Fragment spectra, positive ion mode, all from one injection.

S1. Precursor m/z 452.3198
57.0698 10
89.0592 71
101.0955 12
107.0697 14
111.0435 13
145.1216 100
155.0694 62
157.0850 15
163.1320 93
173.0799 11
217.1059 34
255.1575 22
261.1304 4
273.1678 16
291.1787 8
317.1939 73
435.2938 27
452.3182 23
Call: [M+NH4]+ of C22H42O8; best candidate, uncertain: Bis[2-(2-butoxyethoxy)ethyl] hexandioate, CCCCOCCOCCOC(=O)CCCCC(=O)OCCOCCOCCCC. Confidence 0.70. Elutes at 6.1 min.
Assigned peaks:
  57.0698 C4H9+
  89.0592 C4H9O2+
  101.0955 C6H13O+
  107.0697 C4H11O3+
  111.0435 C6H7O2+
  145.1216 C8H17O2+
  155.0694 C8H11O3+
  157.0850 C8H13O3+
  163.1320 C8H19O3+
  173.0799 C8H13O4+
  217.1059 C10H17O5+
  291.1787 C14H27O6+
  435.2938 C22H43O8+
  452.3182 precursor
Candidates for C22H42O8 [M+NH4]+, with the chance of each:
  Bis[2-(2-butoxyethoxy)ethyl] hexandioate, CCCCOCCOCCOC(=O)CCCCC(=O)OCCOCCOCCCC: 70%
  bis[2-(2-butoxyethoxy)ethyl] 2-propylpropanedioate, CCCCOCCOCCOC(=O)C(CCC)C(=O)OCCOCCOCCCC: 3%
  something else: 27%

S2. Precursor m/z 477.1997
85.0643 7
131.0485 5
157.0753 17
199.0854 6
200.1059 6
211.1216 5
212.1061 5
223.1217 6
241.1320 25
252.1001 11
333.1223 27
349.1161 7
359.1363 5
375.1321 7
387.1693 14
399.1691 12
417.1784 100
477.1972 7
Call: C27H29N2O6+; most likely C27H28N2O6 as [M+H]+. No structure assigned. Likely class: Carboxylic acids and derivatives. Confidence 0.85. Elutes at 5.5 min.
Assigned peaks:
  85.0643 C5H9O+
  131.0485 C9H7O+
  157.0753 C10H9N2+
  199.0854 C12H11N2O+
  200.1059 C13H14NO+
  211.1216 C14H15N2+
  212.1061 C14H14NO+
  223.1217 C15H15N2+
  241.1320 C15H17N2O+
  252.1001 C16H14NO2+
  333.1223 C20H17N2O3+
  349.1161 C20H17N2O4+
  359.1363 C22H19N2O3+
  375.1321 C22H19N2O4+
  387.1693 C24H23N2O3+
  399.1691 C25H23N2O3+
  417.1784 C25H25N2O4+
  477.1972 precursor

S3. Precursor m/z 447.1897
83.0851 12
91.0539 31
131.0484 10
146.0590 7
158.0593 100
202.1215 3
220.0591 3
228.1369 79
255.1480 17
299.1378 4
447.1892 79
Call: C26H27N2O5+; most likely C26H26N2O5 as [M+H]+. No structure assigned. Confidence 0.73. Elutes at 6.0 min.
Assigned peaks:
  83.0851 C6H11+
  91.0539 C7H7+
  131.0484 C9H7O+
  146.0590 C9H8NO+
  158.0593 C10H8NO+
  228.1369 C15H18NO+
  255.1480 C16H19N2O+
  299.1378 C17H19N2O3+
  447.1892 precursor

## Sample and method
Organism or sample type: Aspergillus sp.
MS platform: LTQ Orbitrap XL
Genome: JAGMTT000000000
Strain: MEXU 27854
Title: Acapulco Bay Aspergillus sp ACA9 for publication
Tags: Marine Fungi, Dioxomorpholines, BGC
